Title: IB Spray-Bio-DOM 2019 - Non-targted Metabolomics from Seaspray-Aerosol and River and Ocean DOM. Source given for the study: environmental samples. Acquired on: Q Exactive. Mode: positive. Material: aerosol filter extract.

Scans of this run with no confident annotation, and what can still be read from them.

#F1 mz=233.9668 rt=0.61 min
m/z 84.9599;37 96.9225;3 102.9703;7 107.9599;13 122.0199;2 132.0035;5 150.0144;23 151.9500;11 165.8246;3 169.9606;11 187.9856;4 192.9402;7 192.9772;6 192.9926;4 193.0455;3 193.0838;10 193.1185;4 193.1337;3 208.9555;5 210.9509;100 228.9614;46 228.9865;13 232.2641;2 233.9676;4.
Likely inorganic or metal-containing ion. (p = 0.80)

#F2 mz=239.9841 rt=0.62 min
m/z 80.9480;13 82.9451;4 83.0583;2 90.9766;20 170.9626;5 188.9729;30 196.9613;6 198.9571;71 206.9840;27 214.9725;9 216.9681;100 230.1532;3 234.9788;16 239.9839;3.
Likely inorganic or metal-containing ion. (p = 0.80)

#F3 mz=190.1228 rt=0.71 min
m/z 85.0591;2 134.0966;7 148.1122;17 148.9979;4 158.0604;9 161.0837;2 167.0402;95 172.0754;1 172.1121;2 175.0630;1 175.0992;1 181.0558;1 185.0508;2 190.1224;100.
Ion formula probably C12H16NO+.

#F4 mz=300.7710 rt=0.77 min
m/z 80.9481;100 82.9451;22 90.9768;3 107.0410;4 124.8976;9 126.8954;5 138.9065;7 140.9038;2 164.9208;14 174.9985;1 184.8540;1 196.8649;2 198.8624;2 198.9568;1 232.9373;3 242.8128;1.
Likely inorganic or metal-containing ion. (p = 0.80)

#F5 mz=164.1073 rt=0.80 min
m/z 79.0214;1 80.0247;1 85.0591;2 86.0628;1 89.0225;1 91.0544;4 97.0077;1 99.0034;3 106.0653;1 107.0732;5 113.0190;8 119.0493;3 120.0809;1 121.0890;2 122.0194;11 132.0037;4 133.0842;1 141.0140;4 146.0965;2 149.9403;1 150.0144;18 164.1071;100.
Ion formula probably C10H14NO+.

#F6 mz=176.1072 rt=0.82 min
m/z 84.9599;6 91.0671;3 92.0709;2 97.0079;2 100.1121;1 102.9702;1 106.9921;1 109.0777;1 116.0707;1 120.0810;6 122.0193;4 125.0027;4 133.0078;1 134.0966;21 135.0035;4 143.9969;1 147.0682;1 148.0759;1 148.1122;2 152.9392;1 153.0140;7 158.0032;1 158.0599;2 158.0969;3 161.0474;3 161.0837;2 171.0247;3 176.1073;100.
The ion is C11H14NO+.

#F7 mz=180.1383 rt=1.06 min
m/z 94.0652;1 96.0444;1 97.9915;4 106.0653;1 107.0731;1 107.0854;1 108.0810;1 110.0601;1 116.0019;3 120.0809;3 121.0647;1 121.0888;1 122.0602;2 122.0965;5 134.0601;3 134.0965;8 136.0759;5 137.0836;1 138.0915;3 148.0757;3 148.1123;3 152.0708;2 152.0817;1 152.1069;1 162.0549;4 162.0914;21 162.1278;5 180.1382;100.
The ion is C11H18NO+.

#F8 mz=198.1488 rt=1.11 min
m/z 82.0653;14 [C5H8N+ loss of C6H12O2] 84.0810;9 [C5H10N+ loss of C6H10O2] 87.0441;3 [C4H7O2+ loss of C7H13N] 97.0286;4 [C5H5O2+ loss of C6H15N] 100.0757;3 [C5H10NO+ loss of C6H10O] 107.0856;13 [C8H11+ loss of C3H9NO2] 108.0808;7 [C7H10N+ loss of C4H10O2] 110.0602;4 [C6H8NO+ loss of C5H12O] 111.0441;3 [C6H7O2+ loss of C5H13N] 122.0965;12 [C8H12N+ loss of C3H8O2] 124.0759;4 [C7H10NO+ loss of C4H10O] 124.1122;33 [C8H14N+ loss of C3H6O2] 134.0968;3 [C9H12N+ loss of C2H8O2] 138.0550;5 138.0912;4 [C8H12NO+ loss of C3H8O] 139.0395;3 140.1071;8 [C8H14NO+ loss of C3H6O] 152.0706;6 152.1066;4 [C9H14NO+ loss of C2H6O] 157.0499;5 166.0864;9 166.1230;4 [C10H16NO+ loss of CH4O] 174.9857;4 180.0656;23 180.1013;13 180.1382;26 [C11H18NO+ loss of H2O] 181.0264;6 198.1489;100 [C11H20NO2+ (precursor)].
Ion formula probably C11H20NO2+. (p = 0.81)

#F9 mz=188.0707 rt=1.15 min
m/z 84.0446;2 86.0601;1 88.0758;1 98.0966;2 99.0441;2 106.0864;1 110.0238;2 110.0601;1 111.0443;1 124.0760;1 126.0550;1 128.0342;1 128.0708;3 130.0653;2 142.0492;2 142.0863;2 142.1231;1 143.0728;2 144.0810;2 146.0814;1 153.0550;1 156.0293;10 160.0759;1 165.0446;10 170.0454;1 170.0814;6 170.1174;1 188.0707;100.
Ion formula probably C11H10NO2+.

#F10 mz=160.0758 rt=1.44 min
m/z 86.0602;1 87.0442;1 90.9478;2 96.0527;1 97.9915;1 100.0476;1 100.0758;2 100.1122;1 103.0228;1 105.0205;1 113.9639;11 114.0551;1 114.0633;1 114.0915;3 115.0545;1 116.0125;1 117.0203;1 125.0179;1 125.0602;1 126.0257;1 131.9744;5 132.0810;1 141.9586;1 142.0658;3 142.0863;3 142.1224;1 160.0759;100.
C10H10NO+; most likely C10H9NO as [M+H]+. No structure assigned.

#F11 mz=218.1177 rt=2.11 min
m/z 85.0285;2 95.0491;3 96.0444;15 [C5H6NO+ loss of C8H10O] 99.0442;3 108.0809;4 [C7H10N+ loss of C6H6O2] 111.0443;3 119.0857;3 122.0965;17 [C8H12N+ loss of C5H4O2] 123.0441;12 [C7H7O2+ loss of C6H9N] 126.0551;4 [C6H8NO2+ loss of C7H8] 127.0756;3 130.0652;5 [C9H8N+ loss of C4H8O2] 132.0804;2 137.0602;2 137.1200;86 144.0809;4 [C10H10N+ loss of C3H6O2] 154.0498;8 154.0863;4 [C8H12NO2+ loss of C5H4] 155.0703;5 158.0966;3 165.0911;3 183.0656;5 183.1018;3 186.0915;79 [C12H12NO+ loss of CH4O] 200.0690;3 200.1070;10 [C13H14NO+ loss of H2O] 201.0759;6 218.1166;100 [C13H16NO2+ (precursor)].
The ion is C13H16NO2+. (p = 1.00)

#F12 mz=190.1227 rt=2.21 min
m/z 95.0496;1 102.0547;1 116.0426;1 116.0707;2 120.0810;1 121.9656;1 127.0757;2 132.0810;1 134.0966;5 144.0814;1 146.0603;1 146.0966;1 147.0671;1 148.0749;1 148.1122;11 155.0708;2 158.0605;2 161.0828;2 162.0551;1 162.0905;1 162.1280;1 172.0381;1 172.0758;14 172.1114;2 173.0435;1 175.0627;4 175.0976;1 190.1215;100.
Ion formula probably C12H16NO+.

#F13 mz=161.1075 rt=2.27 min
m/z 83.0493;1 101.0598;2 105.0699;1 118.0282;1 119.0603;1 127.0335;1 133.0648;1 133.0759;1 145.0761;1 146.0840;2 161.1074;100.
C10H13N2+; most likely C10H12N2 as [M+H]+. No structure assigned.

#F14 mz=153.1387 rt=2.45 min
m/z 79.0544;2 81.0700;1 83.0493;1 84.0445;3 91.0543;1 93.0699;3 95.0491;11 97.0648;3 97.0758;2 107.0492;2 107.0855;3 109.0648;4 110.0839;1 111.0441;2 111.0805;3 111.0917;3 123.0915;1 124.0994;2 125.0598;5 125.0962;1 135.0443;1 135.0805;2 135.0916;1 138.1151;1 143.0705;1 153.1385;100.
Ion formula probably C9H17N2+.

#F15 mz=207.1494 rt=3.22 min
m/z 81.0449;2 [C4H5N2+ loss of C8H14O] 89.0599;1 91.0542;1 94.0652;3 [C6H8N+ loss of C6H11NO] 105.0699;2 [C8H9+ loss of C4H10N2O] 108.0808;4 [C7H10N+ loss of C5H9NO] 109.0650;1 [C7H9O+ loss of C5H10N2] 119.0857;1 [C9H11+ loss of C3H8N2O] 124.0758;1 133.0648;2 [C9H9O+ loss of C3H10N2] 137.0599;2 139.1119;1 147.0445;1 147.0805;2 [C10H11O+ loss of C2H8N2] 149.1075;29 [C9H13N2+ loss of C3H6O] 150.1151;1 161.0121;1 161.0598;4 161.0959;2 [C11H13O+ loss of CH6N2] 165.0546;1 165.1027;1 166.0861;1 179.0699;2 179.1057;2 189.0536;2 189.0877;1 189.1039;1 207.1493;100 [C12H19N2O+ (precursor)].
C12H19N2O+; most likely C12H18N2O as [M+H]+. No structure assigned. (p = 0.84)

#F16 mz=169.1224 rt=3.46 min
m/z 79.0544;4 81.0336;7 [C5H5O+ loss of C5H12O] 81.0700;11 [C6H9+ loss of C4H8O2] 83.0493;2 91.0542;2 93.0699;5 [C7H9+ loss of C3H8O2] 95.0491;3 95.0855;12 [C7H11+ loss of C3H6O2] 99.0441;2 105.0699;5 [C8H9+ loss of C2H8O2] 107.0855;67 [C8H11+ loss of C2H6O2] 109.0284;32 109.0647;17 [C7H9O+ loss of C3H8O] 109.1011;6 [C8H13+ loss of C2H4O2] 111.0076;6 111.0440;11 [C6H7O2+ loss of C4H10] 113.1072;2 123.0804;18 [C8H11O+ loss of C2H6O] 123.1167;4 126.0311;21 127.0753;3 133.1010;3 141.0545;100 141.0908;16 [C8H13O2+ loss of C2H4] 151.0754;11 151.1117;21 [C10H15O+ loss of H2O] 154.0260;6 169.1214;3 [C10H17O2+ (precursor)].
C10H17O2+; most likely C10H16O2 as [M+H]+. No structure assigned. (p = 0.96)

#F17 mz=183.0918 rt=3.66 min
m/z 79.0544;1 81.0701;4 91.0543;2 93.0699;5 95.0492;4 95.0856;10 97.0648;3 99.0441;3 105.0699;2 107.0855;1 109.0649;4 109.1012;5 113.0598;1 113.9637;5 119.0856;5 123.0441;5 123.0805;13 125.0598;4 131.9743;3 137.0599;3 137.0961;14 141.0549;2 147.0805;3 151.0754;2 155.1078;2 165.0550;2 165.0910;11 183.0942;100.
By mass alone: 119.0856 C9H11+, 109.1012 C8H13+, 107.0855 C8H11+, 105.0699 C8H9+, 95.0856 C7H11+, 93.0699 C7H9+, 91.0543 C7H7+, 81.0701 C6H9+, 79.0544 C6H7+.

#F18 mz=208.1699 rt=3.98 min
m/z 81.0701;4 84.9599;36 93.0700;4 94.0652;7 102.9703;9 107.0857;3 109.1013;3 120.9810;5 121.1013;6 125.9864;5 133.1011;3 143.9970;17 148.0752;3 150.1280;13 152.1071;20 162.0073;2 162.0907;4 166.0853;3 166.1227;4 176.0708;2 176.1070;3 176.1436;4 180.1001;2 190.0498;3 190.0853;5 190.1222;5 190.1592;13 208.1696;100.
Ion formula probably C13H22NO+.

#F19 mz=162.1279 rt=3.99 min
m/z 106.0652;1 [C7H8N+ loss of C4H8] 118.0653;1 [C8H8N+ loss of C3H8] 119.0730;1 [C8H9N+•] 120.0808;1 [C8H10N+ loss of C3H6] 132.0808;1 [C9H10N+ loss of C2H6] 133.0887;1 134.0601;2 147.0681;1 147.1043;1 [C10H13N+•] 162.1280;100 [C11H16N+ (precursor)].
The ion is C11H16N+. (p = 0.98).
Possible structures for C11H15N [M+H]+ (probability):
  CCc1cncc2c1CCC2C (in silico), p=0.10
  none of these, p=0.90
